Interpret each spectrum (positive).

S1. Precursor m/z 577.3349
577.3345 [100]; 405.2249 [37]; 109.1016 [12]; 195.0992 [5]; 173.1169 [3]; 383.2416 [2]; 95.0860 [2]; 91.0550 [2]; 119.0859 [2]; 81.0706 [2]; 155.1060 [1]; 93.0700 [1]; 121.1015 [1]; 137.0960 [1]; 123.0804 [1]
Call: Tentative composition C30H50NaO9+. It comes off at 403 s.

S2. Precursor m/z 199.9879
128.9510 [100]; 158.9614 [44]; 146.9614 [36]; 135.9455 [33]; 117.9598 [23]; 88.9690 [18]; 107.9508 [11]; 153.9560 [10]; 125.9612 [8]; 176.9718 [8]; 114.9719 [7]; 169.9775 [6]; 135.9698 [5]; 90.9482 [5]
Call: Likely inorganic or metal-containing ion. It comes off at 404 s.

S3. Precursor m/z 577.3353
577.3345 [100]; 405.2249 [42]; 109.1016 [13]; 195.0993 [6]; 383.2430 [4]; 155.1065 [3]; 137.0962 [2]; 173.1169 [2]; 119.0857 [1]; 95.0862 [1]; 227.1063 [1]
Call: Tentative composition C30H50NaO9+. It comes off at 409 s.

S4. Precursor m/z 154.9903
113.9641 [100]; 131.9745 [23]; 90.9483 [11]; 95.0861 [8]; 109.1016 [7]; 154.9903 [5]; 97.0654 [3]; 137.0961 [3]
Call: Likely iron adduct ion: FeC4H7N2O+. It comes off at 409 s.

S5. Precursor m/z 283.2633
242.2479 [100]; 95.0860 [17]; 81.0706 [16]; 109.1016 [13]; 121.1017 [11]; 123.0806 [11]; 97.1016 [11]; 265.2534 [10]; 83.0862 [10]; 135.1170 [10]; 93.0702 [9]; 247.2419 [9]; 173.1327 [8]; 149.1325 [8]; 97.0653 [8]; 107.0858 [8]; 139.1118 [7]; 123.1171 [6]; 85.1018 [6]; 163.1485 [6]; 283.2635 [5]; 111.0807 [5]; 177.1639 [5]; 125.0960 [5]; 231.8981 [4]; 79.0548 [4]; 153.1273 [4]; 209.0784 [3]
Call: Ion formula C18H35O2+; adduct and structure open. Much of the strong signal is not assigned to this ion. It comes off at 411 s.

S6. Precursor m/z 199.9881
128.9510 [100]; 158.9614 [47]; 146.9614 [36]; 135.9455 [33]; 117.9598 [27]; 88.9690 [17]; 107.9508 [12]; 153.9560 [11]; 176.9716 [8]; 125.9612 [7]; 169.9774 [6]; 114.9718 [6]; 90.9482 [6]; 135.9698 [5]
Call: Likely inorganic or metal-containing ion. It comes off at 412 s.

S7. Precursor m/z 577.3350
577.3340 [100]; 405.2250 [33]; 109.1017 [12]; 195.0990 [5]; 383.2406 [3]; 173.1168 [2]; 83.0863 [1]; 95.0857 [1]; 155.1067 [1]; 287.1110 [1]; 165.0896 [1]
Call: Fragment formulas: 405.2250 C21H34NaO6+, 383.2406 C19H36NaO6+, 195.0990 C9H16NaO3+, 109.1017 C8H13+. Tentative composition C30H50NaO9+. It comes off at 414 s.

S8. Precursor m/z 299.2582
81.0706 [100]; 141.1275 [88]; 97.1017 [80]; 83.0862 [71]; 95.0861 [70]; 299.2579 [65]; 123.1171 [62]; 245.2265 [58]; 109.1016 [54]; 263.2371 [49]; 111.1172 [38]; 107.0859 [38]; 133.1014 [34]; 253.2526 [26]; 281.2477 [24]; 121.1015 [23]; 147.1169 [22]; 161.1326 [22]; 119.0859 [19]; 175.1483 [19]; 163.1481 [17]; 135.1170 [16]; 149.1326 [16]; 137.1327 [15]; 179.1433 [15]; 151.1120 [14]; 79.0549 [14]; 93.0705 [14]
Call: Ion C18H35O3+, likely [M+H]+ of C18H34O3; structure open. It comes off at 415 s.
Chance of each structure for C18H34O3 [M+H]+: 0.16 FA 18:1+1O, CCCCCCCCC1OC1CCCCCCCC(=O)O | 0.05 10-Oxooctadecanoic acid, CCCCCCCCC(=O)CCCCCCCCC(=O)O | 0.04 12-Oxooctadecanoic acid, CCCCCCC(=O)CCCCCCCCCCC(=O)O | 0.75 not listed

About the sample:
Organism: Mus musculus
MS platform: Q Exactive
Method: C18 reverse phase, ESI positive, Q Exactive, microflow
Material: feces
Extract: methanol-water (4:1)
Title: 09182020 Mouse diet study microflow
Keywords: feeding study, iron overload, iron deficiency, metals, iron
